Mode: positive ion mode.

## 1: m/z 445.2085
- over 40%: 265.145 [C15H21O4+]
- 10 to 40%: 171.087; 187.113 [C13H15O+]; 193.087 [C11H13O3+]; 201.126 [C14H17O+]; 217.120; 229.124 [C15H17O2+]; 230.126; 246.001; 247.131; 261.062 [C10H13O8+]; 265.232; 266.147; 283.158; 330.121; 379.185; 380.034
- up to 10%: 145.095
Which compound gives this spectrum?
[M+H]+ of C21H32O10; a weak lead is dihydrophaseic acid 4-O-glucoside, CC(C=CC1(O)C2(C)COC1(C)CC(OC1OC(CO)C(O)C(O)C1O)C2)=CC(=O)O or something close to it. (p = 0.57). It comes off at 150 s.
Possible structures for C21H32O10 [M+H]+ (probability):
- 0.43 dihydrophaseic acid 4-O-glucoside, CC(C=CC1(O)C2(C)COC1(C)CC(OC1OC(CO)C(O)C(O)C1O)C2)=CC(=O)O
- 0.57 something else

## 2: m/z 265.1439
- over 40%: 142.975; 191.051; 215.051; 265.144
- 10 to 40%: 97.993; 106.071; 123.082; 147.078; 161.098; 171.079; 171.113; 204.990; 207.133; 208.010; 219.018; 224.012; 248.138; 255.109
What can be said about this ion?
Tentative composition C15H21O4+. Some main peaks are unassigned, so the spectrum may be mixed. It comes off at 152 s.

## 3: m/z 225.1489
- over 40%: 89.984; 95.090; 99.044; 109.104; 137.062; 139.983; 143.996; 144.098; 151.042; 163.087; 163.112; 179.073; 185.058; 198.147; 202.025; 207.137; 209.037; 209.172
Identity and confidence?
Tentative composition C13H21O3+. Some main peaks are unassigned, so the spectrum may be mixed. It comes off at 164 s.

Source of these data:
Source: Homo sapiens
Instrument: maXis
Preparation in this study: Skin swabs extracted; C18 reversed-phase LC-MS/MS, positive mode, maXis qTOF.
Run details: method: C18 reversed-phase, positive mode, maXis; material: skin swab
Title: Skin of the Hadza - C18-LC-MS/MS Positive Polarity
